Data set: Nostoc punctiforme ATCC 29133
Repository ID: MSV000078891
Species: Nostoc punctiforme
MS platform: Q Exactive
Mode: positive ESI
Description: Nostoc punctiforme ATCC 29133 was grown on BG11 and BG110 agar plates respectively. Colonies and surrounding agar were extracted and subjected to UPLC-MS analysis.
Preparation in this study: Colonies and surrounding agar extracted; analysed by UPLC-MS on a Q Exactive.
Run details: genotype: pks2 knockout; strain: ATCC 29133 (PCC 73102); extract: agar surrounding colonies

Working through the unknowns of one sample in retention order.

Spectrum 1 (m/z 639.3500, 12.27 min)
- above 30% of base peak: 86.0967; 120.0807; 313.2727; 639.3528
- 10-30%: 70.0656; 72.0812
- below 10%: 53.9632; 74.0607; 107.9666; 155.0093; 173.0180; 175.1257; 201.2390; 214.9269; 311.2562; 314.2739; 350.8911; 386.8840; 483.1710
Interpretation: Small ions: 120.0807 C8H10N+, 86.0967 C5H12N+, 72.0812 C4H10N+, 70.0656 C4H8N+. Often a marker: 120.0807 (phenylalanine immonium), 86.0967 (leucine or isoleucine immonium), 70.0656 (proline immonium); isomers are possible.

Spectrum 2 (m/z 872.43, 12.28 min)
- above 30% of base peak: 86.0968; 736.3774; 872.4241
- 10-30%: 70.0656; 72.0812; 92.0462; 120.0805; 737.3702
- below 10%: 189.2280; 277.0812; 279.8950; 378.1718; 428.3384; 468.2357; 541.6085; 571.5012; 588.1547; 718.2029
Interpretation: Small ions: 120.0805 C8H10N+, 86.0968 C5H12N+, 72.0812 C4H10N+, 70.0656 C4H8N+. Often a marker: 120.0805 (phenylalanine immonium), 86.0968 (leucine or isoleucine immonium), 70.0656 (proline immonium); isomers are possible.

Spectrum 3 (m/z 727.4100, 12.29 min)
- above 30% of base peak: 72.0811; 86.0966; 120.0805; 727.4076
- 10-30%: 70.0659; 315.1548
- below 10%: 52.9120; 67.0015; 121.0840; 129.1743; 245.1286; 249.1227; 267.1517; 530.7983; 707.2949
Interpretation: Small ions: 120.0805 C8H10N+, 86.0966 C5H12N+, 72.0811 C4H10N+. Often a marker: 120.0805 (phenylalanine immonium), 86.0966 (leucine or isoleucine immonium); isomers are possible.

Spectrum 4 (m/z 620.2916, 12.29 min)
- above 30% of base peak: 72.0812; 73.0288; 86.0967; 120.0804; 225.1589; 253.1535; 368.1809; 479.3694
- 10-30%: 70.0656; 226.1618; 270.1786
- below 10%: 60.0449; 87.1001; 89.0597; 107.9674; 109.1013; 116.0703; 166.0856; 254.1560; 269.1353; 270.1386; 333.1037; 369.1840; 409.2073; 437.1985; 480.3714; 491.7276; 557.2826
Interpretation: Small ions: 120.0804 C8H10N+, 116.0703 C5H10NO2+, 109.1013 C8H13+, 89.0597 C4H9O2+, 86.0967 C5H12N+, 73.0288 C3H5O2+, 72.0812 C4H10N+, 70.0656 C4H8N+, 60.0449 C2H6NO+. Often a marker: 120.0804 (phenylalanine immonium), 86.0967 (leucine or isoleucine immonium), 70.0656 (proline immonium); isomers are possible.

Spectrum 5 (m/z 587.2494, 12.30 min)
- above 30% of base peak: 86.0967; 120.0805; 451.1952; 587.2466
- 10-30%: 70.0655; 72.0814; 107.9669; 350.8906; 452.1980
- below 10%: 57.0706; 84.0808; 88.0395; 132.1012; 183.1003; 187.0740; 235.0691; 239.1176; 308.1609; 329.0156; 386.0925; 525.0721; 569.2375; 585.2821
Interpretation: Small ions: 120.0805 C8H10N+, 88.0395 C3H6NO2+, 86.0967 C5H12N+, 84.0808 C5H10N+, 72.0814 C4H10N+, 70.0655 C4H8N+. Often a marker: 120.0805 (phenylalanine immonium), 86.0967 (leucine or isoleucine immonium), 70.0655 (proline immonium); isomers are possible.

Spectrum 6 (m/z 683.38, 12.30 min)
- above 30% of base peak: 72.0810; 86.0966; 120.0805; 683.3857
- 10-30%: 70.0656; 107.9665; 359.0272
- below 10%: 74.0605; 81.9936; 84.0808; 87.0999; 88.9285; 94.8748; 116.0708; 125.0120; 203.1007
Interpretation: Small ions: 120.0805 C8H10N+, 116.0708 C5H10NO2+, 86.0966 C5H12N+, 84.0808 C5H10N+, 74.0605 C3H8NO+, 72.0810 C4H10N+, 70.0656 C4H8N+. Often a marker: 120.0805 (phenylalanine immonium), 86.0966 (leucine or isoleucine immonium), 70.0656 (proline immonium); isomers are possible.

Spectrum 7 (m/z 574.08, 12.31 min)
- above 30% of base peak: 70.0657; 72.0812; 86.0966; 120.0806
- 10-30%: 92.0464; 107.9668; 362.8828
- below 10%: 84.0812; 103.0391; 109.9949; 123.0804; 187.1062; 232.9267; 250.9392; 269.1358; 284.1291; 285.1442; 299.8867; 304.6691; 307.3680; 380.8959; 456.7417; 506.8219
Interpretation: Small ions: 123.0804 C8H11O+, 120.0806 C8H10N+, 86.0966 C5H12N+, 84.0812 C5H10N+, 72.0812 C4H10N+, 70.0657 C4H8N+. Often a marker: 120.0806 (phenylalanine immonium), 86.0966 (leucine or isoleucine immonium), 70.0657 (proline immonium); isomers are possible.

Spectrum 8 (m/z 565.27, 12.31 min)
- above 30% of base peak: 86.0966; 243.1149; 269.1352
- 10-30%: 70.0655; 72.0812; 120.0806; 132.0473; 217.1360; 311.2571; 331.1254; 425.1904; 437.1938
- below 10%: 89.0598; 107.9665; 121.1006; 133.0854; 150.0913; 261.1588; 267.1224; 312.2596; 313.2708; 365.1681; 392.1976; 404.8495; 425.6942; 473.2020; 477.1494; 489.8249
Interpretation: Small ions: 150.0913 C9H12NO+, 120.0806 C8H10N+, 89.0598 C4H9O2+, 86.0966 C5H12N+, 72.0812 C4H10N+, 70.0655 C4H8N+. Often a marker: 120.0806 (phenylalanine immonium), 86.0966 (leucine or isoleucine immonium), 70.0655 (proline immonium); isomers are possible.

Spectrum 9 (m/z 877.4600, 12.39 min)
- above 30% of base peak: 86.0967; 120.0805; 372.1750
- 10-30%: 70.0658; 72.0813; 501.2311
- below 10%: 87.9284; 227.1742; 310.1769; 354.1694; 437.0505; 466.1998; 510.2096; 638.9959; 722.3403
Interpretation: Small ions: 120.0805 C8H10N+, 86.0967 C5H12N+, 72.0813 C4H10N+, 70.0658 C4H8N+. Often a marker: 120.0805 (phenylalanine immonium), 86.0967 (leucine or isoleucine immonium), 70.0658 (proline immonium); isomers are possible.

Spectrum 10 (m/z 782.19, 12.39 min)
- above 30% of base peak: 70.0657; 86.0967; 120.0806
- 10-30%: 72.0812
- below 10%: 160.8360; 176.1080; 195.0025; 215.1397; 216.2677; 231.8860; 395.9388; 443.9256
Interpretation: Small ions: 120.0806 C8H10N+, 86.0967 C5H12N+, 72.0812 C4H10N+, 70.0657 C4H8N+. Often a marker: 120.0806 (phenylalanine immonium), 86.0967 (leucine or isoleucine immonium), 70.0657 (proline immonium); isomers are possible.

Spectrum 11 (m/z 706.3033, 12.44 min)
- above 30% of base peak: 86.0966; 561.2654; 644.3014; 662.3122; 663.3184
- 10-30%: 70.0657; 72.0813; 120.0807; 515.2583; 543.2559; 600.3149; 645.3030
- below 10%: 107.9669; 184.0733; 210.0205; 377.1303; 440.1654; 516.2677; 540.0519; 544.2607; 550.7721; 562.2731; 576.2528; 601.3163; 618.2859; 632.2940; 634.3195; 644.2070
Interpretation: Small ions: 120.0807 C8H10N+, 86.0966 C5H12N+, 72.0813 C4H10N+, 70.0657 C4H8N+. Often a marker: 120.0807 (phenylalanine immonium), 70.0657 (proline immonium); isomers are possible.

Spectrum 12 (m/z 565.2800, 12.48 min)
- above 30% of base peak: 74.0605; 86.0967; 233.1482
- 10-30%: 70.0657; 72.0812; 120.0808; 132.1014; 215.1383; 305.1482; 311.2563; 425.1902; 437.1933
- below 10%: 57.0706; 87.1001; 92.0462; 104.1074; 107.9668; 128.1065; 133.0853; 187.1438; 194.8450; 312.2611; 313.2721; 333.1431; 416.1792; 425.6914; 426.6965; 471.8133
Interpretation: Small ions: 120.0808 C8H10N+, 86.0967 C5H12N+, 74.0605 C3H8NO+, 72.0812 C4H10N+, 70.0657 C4H8N+. Often a marker: 120.0808 (phenylalanine immonium), 86.0967 (leucine or isoleucine immonium); isomers are possible.

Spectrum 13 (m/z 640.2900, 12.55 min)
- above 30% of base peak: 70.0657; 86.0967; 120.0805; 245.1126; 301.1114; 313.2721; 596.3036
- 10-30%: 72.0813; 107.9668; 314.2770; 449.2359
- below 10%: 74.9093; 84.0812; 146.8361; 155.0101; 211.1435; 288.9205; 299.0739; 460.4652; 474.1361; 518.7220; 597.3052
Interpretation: Small ions: 120.0805 C8H10N+, 86.0967 C5H12N+, 84.0812 C5H10N+, 72.0813 C4H10N+, 70.0657 C4H8N+. Often a marker: 120.0805 (phenylalanine immonium), 86.0967 (leucine or isoleucine immonium), 70.0657 (proline immonium); isomers are possible.

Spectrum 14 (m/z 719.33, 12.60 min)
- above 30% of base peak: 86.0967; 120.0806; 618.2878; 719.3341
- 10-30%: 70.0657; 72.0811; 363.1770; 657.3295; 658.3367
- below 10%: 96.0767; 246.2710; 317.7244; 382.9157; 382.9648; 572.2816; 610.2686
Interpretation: Small ions: 120.0806 C8H10N+, 86.0967 C5H12N+, 72.0811 C4H10N+, 70.0657 C4H8N+. Often a marker: 120.0806 (phenylalanine immonium), 86.0967 (leucine or isoleucine immonium), 70.0657 (proline immonium); isomers are possible.

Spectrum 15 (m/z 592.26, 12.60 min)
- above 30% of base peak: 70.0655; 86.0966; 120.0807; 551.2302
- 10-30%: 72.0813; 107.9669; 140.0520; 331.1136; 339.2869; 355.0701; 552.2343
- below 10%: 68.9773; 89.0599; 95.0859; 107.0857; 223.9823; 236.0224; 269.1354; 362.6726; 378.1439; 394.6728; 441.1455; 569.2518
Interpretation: Small ions: 120.0807 C8H10N+, 107.0857 C8H11+, 95.0859 C7H11+, 89.0599 C4H9O2+, 86.0966 C5H12N+, 72.0813 C4H10N+, 70.0655 C4H8N+. Often a marker: 120.0807 (phenylalanine immonium), 86.0966 (leucine or isoleucine immonium), 70.0655 (proline immonium); isomers are possible.
